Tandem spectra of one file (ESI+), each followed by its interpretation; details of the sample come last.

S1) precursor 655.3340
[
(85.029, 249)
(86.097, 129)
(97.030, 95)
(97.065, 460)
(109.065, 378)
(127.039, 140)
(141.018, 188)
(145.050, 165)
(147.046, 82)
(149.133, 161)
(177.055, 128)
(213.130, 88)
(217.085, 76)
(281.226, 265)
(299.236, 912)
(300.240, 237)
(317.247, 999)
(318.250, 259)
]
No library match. No formula scored well. By mass alone: 149.133 C11H17+, 97.030 C5H5O2+, 86.097 C5H12N+, 85.029 C4H5O2+. Elutes at 3.4 min.

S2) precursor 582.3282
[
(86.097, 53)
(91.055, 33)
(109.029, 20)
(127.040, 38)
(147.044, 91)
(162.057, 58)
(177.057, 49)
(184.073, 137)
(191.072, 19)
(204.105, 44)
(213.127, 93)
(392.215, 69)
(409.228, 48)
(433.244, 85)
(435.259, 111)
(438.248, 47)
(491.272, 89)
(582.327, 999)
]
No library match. No formula scored well. By mass alone: 109.029 C6H5O2+, 91.055 C7H7+, 86.097 C5H12N+. Possible markers: 91.055 (benzyl or tropylium). Elutes at 3.4 min.

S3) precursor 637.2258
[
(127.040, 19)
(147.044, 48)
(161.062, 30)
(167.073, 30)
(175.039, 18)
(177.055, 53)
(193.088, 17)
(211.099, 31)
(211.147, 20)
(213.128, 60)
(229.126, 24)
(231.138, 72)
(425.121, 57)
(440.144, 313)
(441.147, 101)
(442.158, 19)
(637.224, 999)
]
Tentatively buddlenol C, COc1cc(C(O)C(CO)Oc2c(OC)cc(C3OCC4C(c5cc(OC)c(O)c(OC)c5)OCC34)cc2OC)ccc1O or a related isomer (C32H38O12, [M+Na]+). A better scan would help confirm this. (p = 0.52). Elutes at 3.4 min.
Candidates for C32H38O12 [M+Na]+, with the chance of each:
buddlenol C, COc1cc(C(O)C(CO)Oc2c(OC)cc(C3OCC4C(c5cc(OC)c(O)c(OC)c5)OCC34)cc2OC)ccc1O, p=36%
COc1cc(C(O)C(OC)Oc2c(OC)cc(C3OCC4C(c5cc(OC)c(O)c(OC)c5)OCC34)cc2OC)ccc1O, p=3%
COc1cc(C(O)C(CO)Oc2c(OC)cc(C3OC(c4cc(OC)c(O)c(OC)c4)C4COCC34)cc2OC)ccc1O, p=3%
COc1cc(C2OCC3C(c4cc(OC)c(OC(CO)C(O)c5cccc(O)c5OC)c(OC)c4)OCC23)cc(OC)c1O, p=3%
COc1ccc(C(O)C(CO)Oc2c(OC)cc(C3OCC4C(c5cc(OC)c(O)c(OC)c5)OCC34)cc2OC)cc1O, p=3%
other, p=52%
Peak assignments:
147.044 = C9H7O2+
175.039 = C10H7O3+
177.055 = C10H9O3+
211.147 = C16H19+
213.128 = C15H17O+
231.138 = C15H19O2+
637.224 = C32H38NaO12+ precursor

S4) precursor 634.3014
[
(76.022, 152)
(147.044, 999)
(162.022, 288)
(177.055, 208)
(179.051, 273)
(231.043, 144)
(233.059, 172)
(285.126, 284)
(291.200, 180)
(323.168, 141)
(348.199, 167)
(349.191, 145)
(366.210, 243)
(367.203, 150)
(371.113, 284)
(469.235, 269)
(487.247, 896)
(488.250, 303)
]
Ion C28H48N3O11S+, likely [M+H]+ of C28H47N3O11S; structure open. A better scan would help confirm this. (p = 0.71). Elutes at 3.5 min.
Candidates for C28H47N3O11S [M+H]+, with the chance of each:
CCCCCC(O)C=CC1C(SCC(NC(=O)CCC(N)C(=O)O)C(=O)NCC(=O)O)CC(O)C1CC(O)CCC(=O)O (in silico), p=11%
other, p=89%
Peak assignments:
76.022 = C2H6NS+
147.044 = C9H7O2+
162.022 = C5H8NO3S+
177.055 = C10H9O3+
179.051 = C8H9N3S+•
291.200 = C15H31O3S+
323.168 = C18H27O3S+
348.199 = C20H30NO2S+
367.203 = C19H31N2O3S+
371.113 = C12H23N2O9S+

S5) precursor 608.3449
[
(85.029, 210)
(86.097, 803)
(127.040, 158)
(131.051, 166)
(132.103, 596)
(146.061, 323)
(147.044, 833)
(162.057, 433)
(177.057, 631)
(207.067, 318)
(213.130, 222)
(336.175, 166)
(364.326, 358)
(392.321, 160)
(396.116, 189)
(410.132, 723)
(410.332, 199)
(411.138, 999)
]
Ion C28H51N5NaO6S+, likely [M+Na]+ of C28H51N5O6S; structure open. Another ion of the same compound would help confirm this. (p = 0.91). Elutes at 3.5 min.
Peak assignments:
85.029 = C4H5O2+
86.097 = C5H12N+
127.040 = C7H6NNa+•
146.061 = C9H8NO+
147.044 = C9H7O2+
213.130 = C12H21OS+
336.175 = C17H26N3O2S+
364.326 = C17H42N5O3+

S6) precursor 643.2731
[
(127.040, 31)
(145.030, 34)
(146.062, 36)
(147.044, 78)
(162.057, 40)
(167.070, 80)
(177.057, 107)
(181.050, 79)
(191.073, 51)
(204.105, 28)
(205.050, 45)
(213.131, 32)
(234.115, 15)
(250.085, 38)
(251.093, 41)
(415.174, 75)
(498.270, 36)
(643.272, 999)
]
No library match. No formula scored well. Elutes at 3.5 min.

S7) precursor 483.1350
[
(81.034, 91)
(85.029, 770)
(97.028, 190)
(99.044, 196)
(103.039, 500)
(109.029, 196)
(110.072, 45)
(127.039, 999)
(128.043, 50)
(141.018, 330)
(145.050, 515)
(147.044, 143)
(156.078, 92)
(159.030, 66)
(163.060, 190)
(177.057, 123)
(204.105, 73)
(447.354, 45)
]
Best ion formula, uncertain: C18H27O15+. (p = 0.75). Elutes at 3.5 min.
Peak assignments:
81.034 = C5H5O+
85.029 = C4H5O2+
97.028 = C5H5O2+
99.044 = C5H7O2+
103.039 = C4H7O3+
109.029 = C6H5O2+
127.039 = C6H7O3+
141.018 = C6H5O4+
145.050 = C6H9O4+
147.044 = C9H7O2+
163.060 = C6H11O5+

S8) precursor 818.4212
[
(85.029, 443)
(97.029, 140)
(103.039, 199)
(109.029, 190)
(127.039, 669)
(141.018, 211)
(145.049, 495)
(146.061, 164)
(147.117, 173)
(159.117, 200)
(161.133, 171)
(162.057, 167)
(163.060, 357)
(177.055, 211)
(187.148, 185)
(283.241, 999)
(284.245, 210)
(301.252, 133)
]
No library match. No formula scored well. By mass alone: 161.133 C12H17+, 159.117 C12H15+, 147.117 C11H15+, 103.039 C4H7O3+, 85.029 C4H5O2+. Elutes at 3.5 min.

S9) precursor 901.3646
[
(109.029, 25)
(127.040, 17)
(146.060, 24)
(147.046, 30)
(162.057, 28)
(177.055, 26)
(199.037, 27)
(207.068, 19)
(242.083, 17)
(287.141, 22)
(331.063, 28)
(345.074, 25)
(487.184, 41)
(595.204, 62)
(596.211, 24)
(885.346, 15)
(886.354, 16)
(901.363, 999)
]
Best ion formula, uncertain: C48H54N4NaO12+. Another ion of the same compound would help confirm this. (p = 0.72). Elutes at 3.5 min.
Peak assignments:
109.029 = C6H5O2+
146.060 = C9H8NO+
177.055 = C10H9O3+
199.037 = C10H8NaO3+
207.068 = C14H9NO+•
242.083 = C14H12NO3+
885.346 = C48H52N3NaO12+•
901.363 = C48H54N4NaO12+ precursor

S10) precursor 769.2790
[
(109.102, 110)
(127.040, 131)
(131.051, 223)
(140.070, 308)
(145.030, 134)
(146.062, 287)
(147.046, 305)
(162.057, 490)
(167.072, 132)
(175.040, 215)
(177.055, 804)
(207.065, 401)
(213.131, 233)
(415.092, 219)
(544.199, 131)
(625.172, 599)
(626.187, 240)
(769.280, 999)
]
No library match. No formula scored well. By mass alone: 127.040 C6H7O3+, 109.102 C8H13+. Elutes at 3.5 min.

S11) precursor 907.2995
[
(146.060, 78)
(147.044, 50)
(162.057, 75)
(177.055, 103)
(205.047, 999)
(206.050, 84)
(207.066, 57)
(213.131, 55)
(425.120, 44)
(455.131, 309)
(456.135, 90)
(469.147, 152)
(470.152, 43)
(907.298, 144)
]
Best ion formula, uncertain: C44H52NaO19+. (p = 0.51). Elutes at 3.5 min.
Peak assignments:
147.044 = C9H7O2+
177.055 = C10H9O3+
205.047 = C9H10NaO4+
207.066 = C11H11O4+
907.298 = C44H52NaO19+ precursor

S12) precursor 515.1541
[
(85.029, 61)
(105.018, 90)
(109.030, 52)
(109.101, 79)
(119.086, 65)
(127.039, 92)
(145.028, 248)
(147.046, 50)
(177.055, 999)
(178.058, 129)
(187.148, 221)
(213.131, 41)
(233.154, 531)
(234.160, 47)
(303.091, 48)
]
Ion C26H27O11+, likely [M+H]+ of C26H26O11; structure open. (p = 0.75). Elutes at 3.5 min.
Peak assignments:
85.029 = C4H5O2+
105.018 = C3H5O4+
109.101 = C8H13+
119.086 = C9H11+
127.039 = C6H7O3+
145.028 = C9H5O2+
177.055 = C10H9O3+
187.148 = C14H19+
233.154 = C15H21O2+

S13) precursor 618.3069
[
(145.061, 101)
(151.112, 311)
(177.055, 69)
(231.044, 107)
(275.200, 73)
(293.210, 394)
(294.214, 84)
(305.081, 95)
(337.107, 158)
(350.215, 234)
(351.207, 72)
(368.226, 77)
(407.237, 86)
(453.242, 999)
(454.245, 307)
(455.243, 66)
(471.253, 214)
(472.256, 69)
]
Best ion formula, uncertain: C28H48N3O10S+. (p = 0.67). Elutes at 3.5 min.
Candidates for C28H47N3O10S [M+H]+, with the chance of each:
CCCCCC(O)C(C=CC(=O)CCCCCCCC(=O)O)SCC(NC(=O)CCC(N)C(=O)O)C(=O)NCC(=O)O (in silico), p=13%
other, p=87%
Peak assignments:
145.061 = C5H9N2O3+
151.112 = C10H15O+
177.055 = C10H9O3+
275.200 = C18H27O2+
293.210 = C18H29O3+
471.253 = C23H39N2O6S+

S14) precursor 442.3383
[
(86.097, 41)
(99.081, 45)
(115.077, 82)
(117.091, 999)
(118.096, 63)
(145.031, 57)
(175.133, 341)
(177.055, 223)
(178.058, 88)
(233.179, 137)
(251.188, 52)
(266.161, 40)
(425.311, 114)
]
Likely PPG (7), CC(O)COC(C)COC(C)COC(C)COC(C)COC(C)COC(C)CO (C21H44O8, [M+NH4]+). Class: Organooxygen compounds. (p = 0.73). Elutes at 3.5 min.
Candidates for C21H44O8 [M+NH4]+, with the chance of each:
PPG (7), CC(O)COC(C)COC(C)COC(C)COC(C)COC(C)COC(C)CO, p=73%
CC(O)COCC(C)OCC(C)OCC(C)OCC(C)OCC(C)OCC(C)O, p=4%
other, p=23%
Peak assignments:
99.081 = C6H11O+
117.091 = C6H13O2+
175.133 = C9H19O3+
233.179 = C15H23NO+•
425.311 = C21H45O8+ loss of NH3

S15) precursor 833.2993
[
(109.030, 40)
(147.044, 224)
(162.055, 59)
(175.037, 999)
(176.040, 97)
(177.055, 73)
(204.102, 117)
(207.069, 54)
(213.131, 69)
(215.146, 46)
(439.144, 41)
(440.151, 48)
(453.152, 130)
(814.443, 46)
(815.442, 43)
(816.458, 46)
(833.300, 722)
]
Ion C42H50NaO16+, likely [M+Na]+ of C42H50O16; structure open. A better scan would help confirm this. (p = 0.79). Elutes at 3.6 min.
Candidates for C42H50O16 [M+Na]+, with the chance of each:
COc1cc(C(O)C(CO)Oc2c(OC)cc(C3OCC4C(c5cc(OC)c(OC(CO)C(O)c6ccc(O)c(OC)c6)c(OC)c5)OCC34)cc2OC)ccc1O, p=16%
COc1cc(C(O)C(CO)Oc2ccc(C(O)C(CO)Oc3c(OC)cc(C4OCC5C(c6cc(OC)c(O)c(OC)c6)OCC45)cc3OC)cc2OC)ccc1O, p=4%
COc1cc(C(O)C(CO)Oc2c(OC)cc(C(O)C(CO)Oc3c(OC)cc(C4Oc5c(OC)cc(C=CCO)cc5C4CO)cc3OC)cc2OC)ccc1O, p=3%
COc1cc(C(O)C(CO)Oc2c(OC)cc(C3OCC4C(c5cc(OC)c(OC(CO)C(O)c6cccc(O)c6OC)c(OC)c5)OCC34)cc2OC)ccc1O, p=3%
other, p=74%
Peak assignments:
147.044 = C9H7O2+
175.037 = C8H8NaO3+
177.055 = C10H9O3+
833.300 = C42H50NaO16+ precursor

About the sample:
Sample origin: Zea mays with Bacillus subtilis
MS platform: Q-Exactive
Study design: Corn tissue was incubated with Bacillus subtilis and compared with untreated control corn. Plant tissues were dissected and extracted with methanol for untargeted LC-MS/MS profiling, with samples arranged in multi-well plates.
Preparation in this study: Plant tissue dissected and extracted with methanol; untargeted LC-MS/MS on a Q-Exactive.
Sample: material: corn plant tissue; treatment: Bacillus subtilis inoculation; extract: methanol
Data set: Corn-Bacillus Interaction V
